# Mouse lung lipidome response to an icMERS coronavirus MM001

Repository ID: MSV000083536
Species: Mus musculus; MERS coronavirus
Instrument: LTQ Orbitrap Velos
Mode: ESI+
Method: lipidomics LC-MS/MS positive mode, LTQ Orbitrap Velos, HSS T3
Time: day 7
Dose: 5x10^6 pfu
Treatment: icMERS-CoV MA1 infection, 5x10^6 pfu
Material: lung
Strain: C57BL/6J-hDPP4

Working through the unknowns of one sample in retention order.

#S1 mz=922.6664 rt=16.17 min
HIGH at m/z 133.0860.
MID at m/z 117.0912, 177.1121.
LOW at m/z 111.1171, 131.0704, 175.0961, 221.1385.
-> Main product ions: 177.1121 C8H17O4+, 175.0961 C8H15O4+, 133.0860 C6H13O3+, 131.0704 C6H11O3+, 117.0912 C6H13O2+, 111.1171 C8H15+. Ion formula probably C45H96NO17+.
Chance of each structure for C45H92O17 [M+NH4]+: CCCCCCCCCCCCCOCCOCCOCCOCCOCCOCCOCCOCCOCCOCCOCCOCCOCCOCCOCCOCCO: 0.25; CC(C)CCCCCCCCCCOCCOCCOCCOCCOCCOCCOCCOCCOCCOCCOCCOCCOCCOCCOCCOCCO: 0.06; not listed: 0.69

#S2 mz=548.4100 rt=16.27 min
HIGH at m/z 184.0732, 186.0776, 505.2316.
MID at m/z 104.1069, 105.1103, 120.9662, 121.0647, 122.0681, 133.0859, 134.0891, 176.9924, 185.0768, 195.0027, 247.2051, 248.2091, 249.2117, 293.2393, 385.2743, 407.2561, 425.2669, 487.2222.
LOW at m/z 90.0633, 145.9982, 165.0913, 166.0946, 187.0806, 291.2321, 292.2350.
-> Small ions: 104.1069 C5H14NO+. Commonly read as 104.1069 (choline), though other structures fit. Formula: undetermined. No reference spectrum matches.

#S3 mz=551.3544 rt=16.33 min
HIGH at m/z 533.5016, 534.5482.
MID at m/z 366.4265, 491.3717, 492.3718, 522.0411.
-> Ion formula C29H52NaO8+; adduct and structure open. Another ion of the same compound would help confirm this.
